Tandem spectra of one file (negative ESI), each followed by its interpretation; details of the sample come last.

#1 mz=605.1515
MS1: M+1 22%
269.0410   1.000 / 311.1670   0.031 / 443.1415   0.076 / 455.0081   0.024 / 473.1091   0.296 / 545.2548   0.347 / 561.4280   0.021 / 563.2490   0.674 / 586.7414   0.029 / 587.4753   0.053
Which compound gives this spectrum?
Ion formula probably C28H29O15-. Retention time: 101.2 min. Collision energy 35.
Peaks:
  473.1091 = C23H21O11-
Candidates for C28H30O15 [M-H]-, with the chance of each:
  0.11 CC(=O)OCC1OC(Oc2cc3c(c(O)c2C)C(=O)c2ccc(O)cc2C3=O)C(OC2OCC(O)C(O)C2O)C(O)C1O
  0.04 CC(=O)OC1C(Oc2cc(O)c3c(=O)cc(-c4ccc(O)cc4)oc3c2)OC(COC2OCC(O)(CO)C2O)C(O)C1O
  0.03 6''-Acetylapiin, CC(=O)OCC1OC(Oc2cc(O)c3c(=O)cc(-c4ccc(O)cc4)oc3c2)C(OC2OCC(O)(CO)C2O)C(O)C1O
  0.82 other

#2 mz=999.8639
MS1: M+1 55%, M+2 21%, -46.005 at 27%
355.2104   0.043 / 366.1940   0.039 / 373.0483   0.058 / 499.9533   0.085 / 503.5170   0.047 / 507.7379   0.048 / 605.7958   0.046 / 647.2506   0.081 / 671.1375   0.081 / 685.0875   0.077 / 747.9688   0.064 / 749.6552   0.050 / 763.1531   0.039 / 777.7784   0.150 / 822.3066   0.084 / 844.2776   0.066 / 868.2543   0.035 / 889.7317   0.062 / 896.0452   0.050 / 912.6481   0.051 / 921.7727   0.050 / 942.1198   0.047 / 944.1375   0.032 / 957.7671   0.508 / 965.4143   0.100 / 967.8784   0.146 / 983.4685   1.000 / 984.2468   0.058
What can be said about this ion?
Ion formula probably C63H115O8-. A better scan would help confirm this. Some main peaks are unassigned, so the spectrum may be mixed. Retention time: 101.8 min. Collision energy 35.

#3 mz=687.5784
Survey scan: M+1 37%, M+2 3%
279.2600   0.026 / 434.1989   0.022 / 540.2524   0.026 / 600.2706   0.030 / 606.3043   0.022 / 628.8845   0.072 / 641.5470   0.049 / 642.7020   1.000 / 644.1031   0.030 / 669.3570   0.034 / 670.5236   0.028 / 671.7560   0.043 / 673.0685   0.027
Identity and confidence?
Reads as inorganic or metal-containing ion. A better scan would help confirm this. Retention time: 101.6 min. Collision energy 35.

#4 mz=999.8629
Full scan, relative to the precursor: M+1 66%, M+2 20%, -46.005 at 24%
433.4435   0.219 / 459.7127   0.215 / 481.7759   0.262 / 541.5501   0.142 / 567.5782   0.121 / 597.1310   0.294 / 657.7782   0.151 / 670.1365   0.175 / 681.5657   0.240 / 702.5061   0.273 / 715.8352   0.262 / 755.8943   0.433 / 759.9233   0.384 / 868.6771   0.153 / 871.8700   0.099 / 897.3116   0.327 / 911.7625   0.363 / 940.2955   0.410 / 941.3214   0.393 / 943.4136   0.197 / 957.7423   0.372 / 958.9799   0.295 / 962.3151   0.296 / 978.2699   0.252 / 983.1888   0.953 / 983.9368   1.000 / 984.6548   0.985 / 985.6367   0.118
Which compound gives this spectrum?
Ion formula probably C63H115O8-. A better scan would help confirm this. Some main peaks are unassigned, so the spectrum may be mixed. Retention time: 101.7 min. Collision energy 35.

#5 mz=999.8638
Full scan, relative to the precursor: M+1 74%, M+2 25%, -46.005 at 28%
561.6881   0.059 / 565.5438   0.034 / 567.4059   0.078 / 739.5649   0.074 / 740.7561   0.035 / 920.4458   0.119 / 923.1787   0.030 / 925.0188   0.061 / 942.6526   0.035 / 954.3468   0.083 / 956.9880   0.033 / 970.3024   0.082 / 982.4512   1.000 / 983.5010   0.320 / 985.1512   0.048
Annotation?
Ion formula probably C63H115O8-. A better scan would help confirm this. Some main peaks are unassigned, so the spectrum may be mixed. Retention time: 101.8 min. Collision energy 35.

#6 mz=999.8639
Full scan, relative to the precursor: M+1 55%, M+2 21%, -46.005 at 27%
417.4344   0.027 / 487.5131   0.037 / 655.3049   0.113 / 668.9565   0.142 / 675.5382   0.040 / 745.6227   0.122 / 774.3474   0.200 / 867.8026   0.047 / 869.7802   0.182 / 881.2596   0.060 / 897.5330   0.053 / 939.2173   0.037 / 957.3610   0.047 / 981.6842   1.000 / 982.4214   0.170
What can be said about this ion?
Ion formula probably C63H115O8-. A better scan would help confirm this. Some main peaks are unassigned, so the spectrum may be mixed. Retention time: 101.7 min. Collision energy 35.

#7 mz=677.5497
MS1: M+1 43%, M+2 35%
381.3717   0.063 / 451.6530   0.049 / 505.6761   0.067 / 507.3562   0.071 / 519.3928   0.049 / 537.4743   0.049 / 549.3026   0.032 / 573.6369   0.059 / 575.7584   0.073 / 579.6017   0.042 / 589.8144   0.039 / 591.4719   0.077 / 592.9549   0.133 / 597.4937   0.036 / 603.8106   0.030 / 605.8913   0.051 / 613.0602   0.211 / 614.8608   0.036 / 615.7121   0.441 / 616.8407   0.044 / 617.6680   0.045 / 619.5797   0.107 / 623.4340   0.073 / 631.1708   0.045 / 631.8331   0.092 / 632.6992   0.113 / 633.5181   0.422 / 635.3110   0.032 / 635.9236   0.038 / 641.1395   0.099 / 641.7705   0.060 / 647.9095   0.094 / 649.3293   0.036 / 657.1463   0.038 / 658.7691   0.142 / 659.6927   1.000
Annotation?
Reads as inorganic or metal-containing ion. Retention time: 101.9 min. Collision energy 35.

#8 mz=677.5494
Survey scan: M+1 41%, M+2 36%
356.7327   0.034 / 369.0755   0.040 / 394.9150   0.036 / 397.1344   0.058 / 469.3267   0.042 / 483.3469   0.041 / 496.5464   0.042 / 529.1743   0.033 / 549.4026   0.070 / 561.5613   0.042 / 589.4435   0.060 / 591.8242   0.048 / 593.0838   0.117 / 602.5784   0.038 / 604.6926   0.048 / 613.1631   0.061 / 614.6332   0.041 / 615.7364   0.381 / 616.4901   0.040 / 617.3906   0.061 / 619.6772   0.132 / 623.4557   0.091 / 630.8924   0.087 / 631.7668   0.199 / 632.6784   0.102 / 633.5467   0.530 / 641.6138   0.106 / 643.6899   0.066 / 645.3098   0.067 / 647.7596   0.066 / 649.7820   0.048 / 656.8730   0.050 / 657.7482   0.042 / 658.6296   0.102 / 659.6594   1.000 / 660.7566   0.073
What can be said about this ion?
Reads as inorganic or metal-containing ion. Retention time: 102.0 min. Collision energy 35.

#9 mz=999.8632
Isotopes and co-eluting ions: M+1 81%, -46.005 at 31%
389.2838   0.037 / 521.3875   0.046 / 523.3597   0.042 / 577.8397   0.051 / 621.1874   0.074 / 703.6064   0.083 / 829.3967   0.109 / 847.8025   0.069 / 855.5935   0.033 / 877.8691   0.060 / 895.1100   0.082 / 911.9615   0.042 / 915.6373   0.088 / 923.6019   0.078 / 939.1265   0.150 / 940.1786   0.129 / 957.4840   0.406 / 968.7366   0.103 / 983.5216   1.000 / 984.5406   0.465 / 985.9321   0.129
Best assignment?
Ion formula probably C63H115O8-. A better scan would help confirm this. Some main peaks are unassigned, so the spectrum may be mixed. Retention time: 101.7 min. Collision energy 35.

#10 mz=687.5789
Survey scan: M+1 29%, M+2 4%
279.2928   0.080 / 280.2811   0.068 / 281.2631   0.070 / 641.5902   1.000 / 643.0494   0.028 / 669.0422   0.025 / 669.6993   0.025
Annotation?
Reads as inorganic or metal-containing ion. A better scan would help confirm this. Retention time: 101.8 min. Collision energy 35.

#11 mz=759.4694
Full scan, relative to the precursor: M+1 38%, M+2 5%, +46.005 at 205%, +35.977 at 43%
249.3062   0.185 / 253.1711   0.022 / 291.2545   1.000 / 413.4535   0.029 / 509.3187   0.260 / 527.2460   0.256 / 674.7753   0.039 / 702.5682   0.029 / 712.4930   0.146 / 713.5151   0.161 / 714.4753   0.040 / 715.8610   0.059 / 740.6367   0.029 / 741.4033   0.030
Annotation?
Tentative formulas, best first: C44H63N4O7-, score 0.08. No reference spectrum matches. Retention time: 102.4 min. Collision energy 35.

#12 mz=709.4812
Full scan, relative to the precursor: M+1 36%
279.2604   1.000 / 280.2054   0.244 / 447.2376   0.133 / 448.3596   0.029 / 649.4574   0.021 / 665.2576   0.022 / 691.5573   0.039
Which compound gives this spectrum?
The ion is C40H70O8P-. A better scan would help confirm this. Some main peaks are unassigned, so the spectrum may be mixed. Retention time: 101.4 min. Collision energy 35.

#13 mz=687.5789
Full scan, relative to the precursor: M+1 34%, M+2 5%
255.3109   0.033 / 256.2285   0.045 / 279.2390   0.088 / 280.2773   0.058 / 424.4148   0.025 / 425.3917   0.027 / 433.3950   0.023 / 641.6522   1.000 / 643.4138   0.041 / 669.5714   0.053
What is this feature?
Reads as inorganic or metal-containing ion. A better scan would help confirm this. Retention time: 101.8 min. Collision energy 35.

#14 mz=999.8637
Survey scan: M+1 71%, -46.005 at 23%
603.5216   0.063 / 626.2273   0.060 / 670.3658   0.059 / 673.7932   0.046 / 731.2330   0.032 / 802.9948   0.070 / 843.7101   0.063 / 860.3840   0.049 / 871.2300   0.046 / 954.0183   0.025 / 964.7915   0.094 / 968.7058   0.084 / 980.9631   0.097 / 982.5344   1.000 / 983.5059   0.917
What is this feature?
Ion formula probably C63H115O8-. A better scan would help confirm this. Some main peaks are unassigned, so the spectrum may be mixed. Retention time: 101.9 min. Collision energy 35.

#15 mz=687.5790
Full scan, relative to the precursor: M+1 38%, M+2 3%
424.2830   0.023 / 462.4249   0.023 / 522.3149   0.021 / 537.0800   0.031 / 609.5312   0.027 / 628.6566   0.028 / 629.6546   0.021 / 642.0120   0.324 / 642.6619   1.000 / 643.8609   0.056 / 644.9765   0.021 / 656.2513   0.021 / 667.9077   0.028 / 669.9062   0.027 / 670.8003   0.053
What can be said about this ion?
Reads as inorganic or metal-containing ion. Retention time: 102.4 min. Collision energy 35.

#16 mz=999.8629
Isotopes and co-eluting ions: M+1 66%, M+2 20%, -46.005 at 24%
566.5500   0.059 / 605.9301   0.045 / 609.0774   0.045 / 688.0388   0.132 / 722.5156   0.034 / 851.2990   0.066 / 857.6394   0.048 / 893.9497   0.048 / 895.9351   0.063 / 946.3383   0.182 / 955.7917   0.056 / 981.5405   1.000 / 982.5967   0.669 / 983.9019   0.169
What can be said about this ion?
Ion formula probably C63H115O8-. A better scan would help confirm this. Some main peaks are unassigned, so the spectrum may be mixed. Retention time: 101.7 min. Collision energy 35.

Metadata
Listed for the study as a whole: Petroselinum crispum, blank sample
Instrument: LTQ-FT (Thermo Fisher Scientific)
This injection: organism: Petroselinum crispum; tissue: shoot; cultivar: Paramount
Data set: LC-MS analysis of parsley
Accession: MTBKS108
